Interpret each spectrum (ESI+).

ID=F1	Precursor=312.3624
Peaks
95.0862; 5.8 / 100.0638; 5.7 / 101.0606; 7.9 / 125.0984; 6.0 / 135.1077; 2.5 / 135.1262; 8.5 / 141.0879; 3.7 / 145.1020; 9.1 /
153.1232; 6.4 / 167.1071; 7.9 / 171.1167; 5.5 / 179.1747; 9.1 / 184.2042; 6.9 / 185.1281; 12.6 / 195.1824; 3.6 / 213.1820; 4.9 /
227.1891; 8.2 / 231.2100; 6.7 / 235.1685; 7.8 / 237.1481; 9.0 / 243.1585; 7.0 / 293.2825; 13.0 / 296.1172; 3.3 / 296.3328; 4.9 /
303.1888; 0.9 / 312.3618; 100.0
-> Ion formula probably C21H46N+. Observed at 7.3 min.

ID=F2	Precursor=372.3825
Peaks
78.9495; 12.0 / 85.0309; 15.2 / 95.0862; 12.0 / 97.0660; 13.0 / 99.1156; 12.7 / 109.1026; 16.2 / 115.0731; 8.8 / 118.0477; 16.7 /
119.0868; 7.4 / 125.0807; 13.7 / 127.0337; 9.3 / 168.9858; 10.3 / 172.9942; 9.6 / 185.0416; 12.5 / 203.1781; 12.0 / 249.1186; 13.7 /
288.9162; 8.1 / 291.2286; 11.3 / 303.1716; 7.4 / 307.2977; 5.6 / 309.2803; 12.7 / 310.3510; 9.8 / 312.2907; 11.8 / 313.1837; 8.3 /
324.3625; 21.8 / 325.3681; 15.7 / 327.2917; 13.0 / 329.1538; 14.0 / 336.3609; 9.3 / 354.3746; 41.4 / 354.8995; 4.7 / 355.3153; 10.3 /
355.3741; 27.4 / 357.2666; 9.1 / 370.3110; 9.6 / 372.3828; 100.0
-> Ion formula probably C23H50NO2+. Observed at 7.4 min.

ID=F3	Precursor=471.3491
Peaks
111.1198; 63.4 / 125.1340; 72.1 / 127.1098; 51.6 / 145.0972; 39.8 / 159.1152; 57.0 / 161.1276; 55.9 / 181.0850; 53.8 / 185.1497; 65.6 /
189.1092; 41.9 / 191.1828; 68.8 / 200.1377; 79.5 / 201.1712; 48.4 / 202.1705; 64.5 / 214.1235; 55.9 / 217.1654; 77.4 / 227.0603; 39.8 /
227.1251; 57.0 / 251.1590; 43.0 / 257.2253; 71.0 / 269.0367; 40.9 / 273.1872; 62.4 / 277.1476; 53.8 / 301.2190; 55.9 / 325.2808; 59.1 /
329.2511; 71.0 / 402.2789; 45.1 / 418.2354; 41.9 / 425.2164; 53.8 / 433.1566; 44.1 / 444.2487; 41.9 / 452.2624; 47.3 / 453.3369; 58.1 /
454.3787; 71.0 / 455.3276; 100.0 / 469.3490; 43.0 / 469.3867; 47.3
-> Ion formula probably C30H47O4+. This scan alone may not settle the call. Much of the strong signal is not assigned to this ion. Observed at 7.6 min.

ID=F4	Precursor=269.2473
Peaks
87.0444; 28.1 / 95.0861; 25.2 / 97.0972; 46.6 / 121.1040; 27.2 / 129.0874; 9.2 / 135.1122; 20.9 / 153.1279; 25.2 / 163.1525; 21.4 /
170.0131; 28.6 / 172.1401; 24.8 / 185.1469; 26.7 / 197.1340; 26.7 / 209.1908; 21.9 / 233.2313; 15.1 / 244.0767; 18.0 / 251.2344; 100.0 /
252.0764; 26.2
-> The ion is C17H33O2+. Much of the strong signal is not assigned to this ion. Observed at 7.8 min.

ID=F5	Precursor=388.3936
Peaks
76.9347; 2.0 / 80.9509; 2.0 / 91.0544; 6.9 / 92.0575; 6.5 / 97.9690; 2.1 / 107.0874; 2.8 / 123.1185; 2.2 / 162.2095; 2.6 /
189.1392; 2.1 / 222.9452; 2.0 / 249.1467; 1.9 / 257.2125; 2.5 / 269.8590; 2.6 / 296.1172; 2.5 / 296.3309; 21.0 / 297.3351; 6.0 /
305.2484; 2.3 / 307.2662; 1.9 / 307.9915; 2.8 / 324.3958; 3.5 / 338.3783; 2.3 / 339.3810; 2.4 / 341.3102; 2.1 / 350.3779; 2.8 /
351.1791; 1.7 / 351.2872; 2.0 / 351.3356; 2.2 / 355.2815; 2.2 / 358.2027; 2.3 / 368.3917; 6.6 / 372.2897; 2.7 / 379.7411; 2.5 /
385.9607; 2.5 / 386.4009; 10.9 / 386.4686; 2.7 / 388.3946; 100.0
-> [M]+ of C27H50N; a weak lead is N-Benzyldimethylstearyl ammonium, CCCCCCCCCCCCCCCCCC[N+](C)(C)Cc1ccccc1 or something close to it. Observed at 7.9 min.

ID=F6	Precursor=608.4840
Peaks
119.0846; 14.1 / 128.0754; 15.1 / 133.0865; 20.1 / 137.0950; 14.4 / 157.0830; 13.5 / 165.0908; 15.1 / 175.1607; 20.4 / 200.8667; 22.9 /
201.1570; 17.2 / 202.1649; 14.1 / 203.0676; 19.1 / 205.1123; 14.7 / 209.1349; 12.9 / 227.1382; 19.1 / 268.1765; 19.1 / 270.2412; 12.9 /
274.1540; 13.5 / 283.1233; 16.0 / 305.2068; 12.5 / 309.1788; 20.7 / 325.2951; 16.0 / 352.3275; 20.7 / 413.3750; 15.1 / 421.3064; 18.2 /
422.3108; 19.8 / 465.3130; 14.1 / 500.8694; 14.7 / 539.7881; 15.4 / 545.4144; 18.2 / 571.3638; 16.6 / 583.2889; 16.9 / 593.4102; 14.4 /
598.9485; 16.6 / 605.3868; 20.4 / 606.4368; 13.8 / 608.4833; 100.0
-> The ion is C34H67NNaO6+. This ion alone may not settle the call. Much of the strong signal is not assigned to this ion. Observed at 8.1 min.

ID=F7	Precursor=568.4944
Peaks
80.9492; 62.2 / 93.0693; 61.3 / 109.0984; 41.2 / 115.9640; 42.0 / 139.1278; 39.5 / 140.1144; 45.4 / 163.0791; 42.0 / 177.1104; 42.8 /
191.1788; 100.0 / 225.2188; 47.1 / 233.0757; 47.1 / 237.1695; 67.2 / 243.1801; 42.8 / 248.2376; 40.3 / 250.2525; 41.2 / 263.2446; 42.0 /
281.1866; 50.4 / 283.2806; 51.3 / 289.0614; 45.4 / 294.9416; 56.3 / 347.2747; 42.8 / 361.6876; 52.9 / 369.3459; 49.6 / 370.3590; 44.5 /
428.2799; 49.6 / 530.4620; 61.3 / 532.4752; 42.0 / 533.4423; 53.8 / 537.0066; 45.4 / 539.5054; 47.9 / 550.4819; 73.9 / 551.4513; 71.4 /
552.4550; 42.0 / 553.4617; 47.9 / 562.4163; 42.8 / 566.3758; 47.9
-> Ion formula probably C34H66NO5+. Much of the strong signal is not assigned to this ion. Observed at 8.1 min.

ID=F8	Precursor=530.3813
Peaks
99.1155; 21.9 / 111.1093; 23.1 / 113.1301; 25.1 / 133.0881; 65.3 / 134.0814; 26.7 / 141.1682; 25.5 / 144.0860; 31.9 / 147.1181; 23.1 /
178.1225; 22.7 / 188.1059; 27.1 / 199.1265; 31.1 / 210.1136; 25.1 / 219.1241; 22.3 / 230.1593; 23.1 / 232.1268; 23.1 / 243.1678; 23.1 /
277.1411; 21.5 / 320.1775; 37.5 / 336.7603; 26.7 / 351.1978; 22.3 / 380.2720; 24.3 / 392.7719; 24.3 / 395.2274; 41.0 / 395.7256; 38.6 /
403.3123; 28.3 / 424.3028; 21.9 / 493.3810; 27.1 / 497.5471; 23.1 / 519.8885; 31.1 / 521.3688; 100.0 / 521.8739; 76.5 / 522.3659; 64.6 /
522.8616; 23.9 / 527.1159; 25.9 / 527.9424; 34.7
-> Small ions: 134.0814 C5H12NO3+, 99.1155 C7H15+. Observed at 8.6 min.

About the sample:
Organism listed for the study: Homo sapiens
MS platform: maXis
Study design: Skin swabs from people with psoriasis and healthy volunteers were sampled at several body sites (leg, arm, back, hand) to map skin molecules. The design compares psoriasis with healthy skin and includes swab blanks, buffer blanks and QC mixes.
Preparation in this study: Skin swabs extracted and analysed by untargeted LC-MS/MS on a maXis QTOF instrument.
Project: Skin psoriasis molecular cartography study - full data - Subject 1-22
